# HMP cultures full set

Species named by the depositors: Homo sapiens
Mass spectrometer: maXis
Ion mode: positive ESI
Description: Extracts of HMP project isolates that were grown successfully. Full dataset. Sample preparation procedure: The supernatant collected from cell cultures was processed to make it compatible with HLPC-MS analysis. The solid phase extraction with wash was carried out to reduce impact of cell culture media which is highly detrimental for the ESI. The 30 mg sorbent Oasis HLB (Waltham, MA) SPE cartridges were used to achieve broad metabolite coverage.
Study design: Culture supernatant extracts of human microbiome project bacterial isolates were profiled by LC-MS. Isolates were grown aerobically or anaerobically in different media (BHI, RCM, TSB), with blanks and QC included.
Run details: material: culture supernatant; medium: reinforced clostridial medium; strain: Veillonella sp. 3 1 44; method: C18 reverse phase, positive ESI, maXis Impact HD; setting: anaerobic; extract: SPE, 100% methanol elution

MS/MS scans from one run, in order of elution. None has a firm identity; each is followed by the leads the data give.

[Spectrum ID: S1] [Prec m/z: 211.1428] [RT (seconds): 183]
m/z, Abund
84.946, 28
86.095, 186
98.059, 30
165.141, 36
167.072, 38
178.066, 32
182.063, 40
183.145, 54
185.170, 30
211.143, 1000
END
Ion formula C11H19N2O2+; adduct and structure open. A better scan would help confirm this.

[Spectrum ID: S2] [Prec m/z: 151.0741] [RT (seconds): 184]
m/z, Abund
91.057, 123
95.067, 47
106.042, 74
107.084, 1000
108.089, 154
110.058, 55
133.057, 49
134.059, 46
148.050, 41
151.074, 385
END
Likely formula C9H10O2 ([M+H]+, ion C9H11O2+). A better scan would help confirm this. Confidence 0.82.
Annotated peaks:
- 107.084 C8H11+ (loss of CO2)
- 151.074 C9H11O2+ precursor
Ranked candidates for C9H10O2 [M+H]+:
- 3,4-Dimethylbenzoic acid, Cc1ccc(C(=O)O)cc1C, p=0.08
- 3,5-dimethylbenzoic acid, Cc1cc(C)cc(C(=O)O)c1, p=0.05
- other, p=0.87

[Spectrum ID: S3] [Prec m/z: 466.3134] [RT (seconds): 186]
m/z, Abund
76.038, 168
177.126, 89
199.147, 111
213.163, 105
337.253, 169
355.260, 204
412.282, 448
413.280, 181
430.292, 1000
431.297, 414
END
Tentatively glycohyocholic acid, CC(CCC(=O)NCC(=O)O)C1CCC2C3C(O)C(O)C4CC(O)CCC4(C)C3CCC12C or a related isomer (C26H43NO6, [M+H]+). Likely class: Steroids and steroid derivatives. Confidence 0.56.
Annotated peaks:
- 177.126 C12H17O+
- 199.147 C15H19+
- 213.163 C16H21+
- 337.253 C24H33O+ (loss of C2H11NO5)
- 355.260 C24H35O2+ (loss of C2H9NO4)
- 412.282 C26H38NO3+ (loss of 3 H2O)
- 430.292 C26H40NO4+ (loss of 2 H2O)

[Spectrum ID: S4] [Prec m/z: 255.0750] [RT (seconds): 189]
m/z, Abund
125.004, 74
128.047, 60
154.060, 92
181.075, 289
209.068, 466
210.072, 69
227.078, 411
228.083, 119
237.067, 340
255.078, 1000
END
Ion formula C14H11N2O3+; adduct and structure open. A better scan would help confirm this.

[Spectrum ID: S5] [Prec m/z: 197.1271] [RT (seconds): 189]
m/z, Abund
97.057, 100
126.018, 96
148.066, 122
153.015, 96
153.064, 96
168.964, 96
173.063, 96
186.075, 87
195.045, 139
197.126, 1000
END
Best ion formula, uncertain: C10H17N2O2+. A better scan would help confirm this.

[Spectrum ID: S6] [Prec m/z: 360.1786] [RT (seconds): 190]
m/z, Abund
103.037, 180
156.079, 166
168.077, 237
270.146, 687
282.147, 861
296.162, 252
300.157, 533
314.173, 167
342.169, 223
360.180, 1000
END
Best ion formula, uncertain: C20H26NO5+. A better scan would help confirm this. Confidence 0.85.
Annotated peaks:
- 168.077 C9H12O3+•
- 270.146 C17H20NO2+ (loss of C3H6O3)
- 282.147 C18H20NO2+ (loss of C2H6O3)
- 296.162 C19H22NO2+ (loss of CH2O2 + H2O)
- 300.157 C18H22NO3+ (loss of C2H4O2)
- 314.173 C19H24NO3+ (loss of CH2O2)
- 342.169 C20H24NO4+ (loss of H2O)

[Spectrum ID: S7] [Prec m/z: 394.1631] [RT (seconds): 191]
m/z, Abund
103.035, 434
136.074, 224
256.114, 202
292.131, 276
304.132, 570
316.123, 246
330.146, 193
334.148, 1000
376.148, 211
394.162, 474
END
Best ion formula, uncertain: C23H24NO5+. A better scan would help confirm this.

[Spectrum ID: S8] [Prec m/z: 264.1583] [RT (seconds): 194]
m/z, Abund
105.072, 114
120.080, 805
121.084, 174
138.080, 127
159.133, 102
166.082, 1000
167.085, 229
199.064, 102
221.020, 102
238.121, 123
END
Ion formula C15H22NO3+; adduct and structure open. A better scan would help confirm this. Much of the strong signal is not assigned to this ion.

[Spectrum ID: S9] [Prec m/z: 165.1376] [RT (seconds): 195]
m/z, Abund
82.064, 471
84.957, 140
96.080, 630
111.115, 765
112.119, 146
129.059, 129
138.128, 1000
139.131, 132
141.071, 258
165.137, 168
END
Best ion formula, uncertain: C10H17N2+. A better scan would help confirm this. Confidence 0.88.
Annotated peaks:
- 82.064 C5H8N+ (loss of C5H9N)
- 96.080 C6H10N+ (loss of C4H7N)
- 138.128 C9H16N+ (loss of HCN)
- 165.137 C10H17N2+ precursor
Ranked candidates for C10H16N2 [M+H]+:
- 2,2,5,5-tetramethylhexanedinitrile, CC(C)(C#N)CCC(C)(C)C#N, p=0.08
- 2,5-diisocyano-2,5-dimethylhexane, [C-]#[N+]C(C)(C)CCC(C)(C)[N+]#[C-], p=0.06
- other, p=0.86

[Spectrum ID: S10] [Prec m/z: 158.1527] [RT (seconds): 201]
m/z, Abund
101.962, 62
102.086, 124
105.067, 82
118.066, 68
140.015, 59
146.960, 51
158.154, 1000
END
Best ion formula, uncertain: C9H20NO+. A better scan would help confirm this.

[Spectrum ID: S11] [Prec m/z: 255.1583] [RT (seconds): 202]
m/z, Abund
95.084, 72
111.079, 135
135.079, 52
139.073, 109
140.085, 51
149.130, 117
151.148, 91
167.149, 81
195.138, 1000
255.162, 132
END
Ion formula C12H24NaO4+; adduct and structure open. A better scan would help confirm this. Confidence 0.92.
Annotated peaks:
- 111.079 C7H11O+ (loss of C5H13NaO3)
- 135.079 C7H12NaO+ (loss of C5H12O3)
- 139.073 C6H12NaO2+ (loss of C6H12O2)
- 151.148 C11H19+ (loss of CH5NaO4)
- 195.138 C12H19O2+ (loss of H5NaO2)

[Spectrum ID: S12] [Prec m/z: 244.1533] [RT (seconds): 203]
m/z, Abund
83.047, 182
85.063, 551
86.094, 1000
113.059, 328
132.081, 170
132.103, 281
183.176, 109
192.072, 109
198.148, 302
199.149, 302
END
Ion formula C12H22NO4+; adduct and structure open. A better scan would help confirm this. Much of the strong signal is not assigned to this ion.

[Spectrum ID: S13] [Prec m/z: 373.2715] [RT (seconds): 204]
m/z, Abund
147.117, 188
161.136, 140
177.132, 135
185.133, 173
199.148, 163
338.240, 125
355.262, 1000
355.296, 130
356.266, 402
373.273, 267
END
Best ion formula, uncertain: C24H37O3+. Confidence 0.53.
Annotated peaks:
- 147.117 C11H15+
- 185.133 C14H17+ (loss of C10H20O3)
- 199.148 C15H19+ (loss of C9H18O3)
- 355.262 C24H35O2+ (loss of H2O)
- 373.273 C24H37O3+ precursor

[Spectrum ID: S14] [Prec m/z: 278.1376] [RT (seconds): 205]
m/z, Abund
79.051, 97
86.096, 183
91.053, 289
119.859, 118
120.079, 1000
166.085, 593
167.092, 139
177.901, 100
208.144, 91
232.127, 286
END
Likely formula C15H19NO4 ([M+H]+, ion C15H20NO4+).

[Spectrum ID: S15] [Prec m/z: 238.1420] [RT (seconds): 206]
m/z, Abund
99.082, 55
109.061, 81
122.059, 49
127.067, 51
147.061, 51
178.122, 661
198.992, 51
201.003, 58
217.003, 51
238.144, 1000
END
Likely formula C13H19NO3 ([M+H]+, ion C13H20NO3+). A better scan would help confirm this. Confidence 0.76.
Annotated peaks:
- 122.059 C7H8NO+ (loss of C6H12O2)
- 178.122 C11H16NO+ (loss of C2H4O2)
- 238.144 C13H20NO3+ precursor

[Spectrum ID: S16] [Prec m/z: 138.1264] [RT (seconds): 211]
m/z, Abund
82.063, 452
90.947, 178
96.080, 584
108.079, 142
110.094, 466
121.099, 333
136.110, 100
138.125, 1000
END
Precursor loses NH3 to 121.099, C2H4 to 110.094, C3H6 to 96.080, C4H8 to 82.063. Small ions: 96.080 C6H10N+.

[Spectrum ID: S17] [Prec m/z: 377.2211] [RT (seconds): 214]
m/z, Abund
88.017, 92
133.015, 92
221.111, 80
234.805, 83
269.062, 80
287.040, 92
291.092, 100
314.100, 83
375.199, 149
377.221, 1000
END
Best ion formula, uncertain: C22H30N2NaO2+. This ion alone may not settle the call.

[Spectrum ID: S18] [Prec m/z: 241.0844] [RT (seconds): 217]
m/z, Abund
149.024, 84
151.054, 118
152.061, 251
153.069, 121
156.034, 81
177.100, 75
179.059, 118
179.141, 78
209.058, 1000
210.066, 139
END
Ion formula C15H13O3+; adduct and structure open. A better scan would help confirm this. Confidence 0.96.
Annotated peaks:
- 151.054 C12H7+ (loss of C3H6O3)
- 152.061 C12H8+•
- 153.069 C12H9+ (loss of C3H4O3)
- 209.058 C14H9O2+ (loss of CH4O)
- 210.066 C14H10O2+•

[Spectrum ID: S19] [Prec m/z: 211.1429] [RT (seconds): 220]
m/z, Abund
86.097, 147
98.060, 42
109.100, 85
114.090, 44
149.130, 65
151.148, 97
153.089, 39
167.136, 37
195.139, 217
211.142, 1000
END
Ion formula C11H19N2O2+; adduct and structure open. A better scan would help confirm this.

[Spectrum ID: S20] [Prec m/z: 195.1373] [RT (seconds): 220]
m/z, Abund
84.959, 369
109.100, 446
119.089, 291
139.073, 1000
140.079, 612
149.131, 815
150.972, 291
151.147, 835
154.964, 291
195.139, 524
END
Ion formula C12H19O2+; adduct and structure open. Much of the strong signal is not assigned to this ion.

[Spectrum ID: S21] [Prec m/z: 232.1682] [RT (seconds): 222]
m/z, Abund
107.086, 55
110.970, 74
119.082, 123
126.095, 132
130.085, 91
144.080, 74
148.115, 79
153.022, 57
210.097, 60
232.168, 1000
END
Ion formula C15H22NO+; adduct and structure open. A better scan would help confirm this.

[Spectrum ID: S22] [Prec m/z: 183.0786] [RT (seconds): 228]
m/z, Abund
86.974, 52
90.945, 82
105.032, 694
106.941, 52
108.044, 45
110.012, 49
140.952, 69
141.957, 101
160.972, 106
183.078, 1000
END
Precursor loses C6H6 to 105.032.

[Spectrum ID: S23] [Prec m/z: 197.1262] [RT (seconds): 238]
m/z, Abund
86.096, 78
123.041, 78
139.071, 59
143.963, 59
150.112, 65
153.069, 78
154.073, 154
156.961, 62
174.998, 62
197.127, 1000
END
Small ions: 150.112 C6H16NO3+, 86.096 C5H12N+. Possible markers: 86.096 (leucine or isoleucine immonium).

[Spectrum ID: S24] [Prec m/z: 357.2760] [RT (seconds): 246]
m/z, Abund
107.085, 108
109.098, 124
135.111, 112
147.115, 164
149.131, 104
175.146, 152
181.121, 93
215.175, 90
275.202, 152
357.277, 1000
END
Best ion formula, uncertain: C24H37O2+.

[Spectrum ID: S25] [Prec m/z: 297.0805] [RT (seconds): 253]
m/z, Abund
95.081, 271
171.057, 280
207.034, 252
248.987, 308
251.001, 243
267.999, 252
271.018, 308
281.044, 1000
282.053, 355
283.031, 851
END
Best ion formula, uncertain: C12H13F3N2NaO2+. A better scan would help confirm this. Much of the strong signal is not assigned to this ion.

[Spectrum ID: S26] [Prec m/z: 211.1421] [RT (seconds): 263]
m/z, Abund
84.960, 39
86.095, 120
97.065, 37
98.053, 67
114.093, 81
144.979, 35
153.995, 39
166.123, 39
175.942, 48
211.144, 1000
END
Ion formula C11H19N2O2+; adduct and structure open. A better scan would help confirm this.

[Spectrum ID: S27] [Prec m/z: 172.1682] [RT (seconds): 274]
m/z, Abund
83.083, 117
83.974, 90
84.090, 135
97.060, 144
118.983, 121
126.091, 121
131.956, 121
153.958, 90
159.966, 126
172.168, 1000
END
Best ion formula, uncertain: C10H22NO+. A better scan would help confirm this.

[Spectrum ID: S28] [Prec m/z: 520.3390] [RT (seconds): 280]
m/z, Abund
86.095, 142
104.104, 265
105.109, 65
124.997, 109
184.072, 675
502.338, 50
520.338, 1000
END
A weak lead: LPC 18:2, C26H50NO7P, [M+H]+. A better scan would help confirm this. Confidence 0.54.
Annotated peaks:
- 86.095 C5H12N+
- 184.072 C5H15NO4P+
- 520.338 C26H51NO7P+ precursor

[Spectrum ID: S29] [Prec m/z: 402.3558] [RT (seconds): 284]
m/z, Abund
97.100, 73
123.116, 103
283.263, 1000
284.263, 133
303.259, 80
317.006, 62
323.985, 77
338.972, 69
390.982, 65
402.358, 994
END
Tentatively 2-hexadecanoyloxyethyl-bis(2-hydroxyethyl)-methylazanium, CCCCCCCCCCCCCCCC(=O)OCC[N+](C)(CCO)CCO or a related isomer (C23H48NO4, [M]+). A better scan would help confirm this. Confidence 0.64.
Annotated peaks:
- 97.100 C7H13+
- 123.116 C9H15+
- 283.263 C18H35O2+ (loss of C5H13NO2)
- 402.358 C23H48NO4+ precursor
Ranked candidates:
- 2-hexadecanoyloxyethyl-bis(2-hydroxyethyl)-methylazanium, CCCCCCCCCCCCCCCC(=O)OCC[N+](C)(CCO)CCO as [M]+, p=0.64
- 2-[2-[2-(methylamino)ethoxy]ethoxy]ethyl hexadecanoate, CCCCCCCCCCCCCCCC(=O)OCCOCCOCCNC as [M+H]+, p=0.03
- other, p=0.33

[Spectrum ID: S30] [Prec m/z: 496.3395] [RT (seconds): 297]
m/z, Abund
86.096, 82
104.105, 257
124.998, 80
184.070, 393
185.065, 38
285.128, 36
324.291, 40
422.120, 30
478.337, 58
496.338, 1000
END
Ion formula C24H51NO7P+; adduct and structure open.
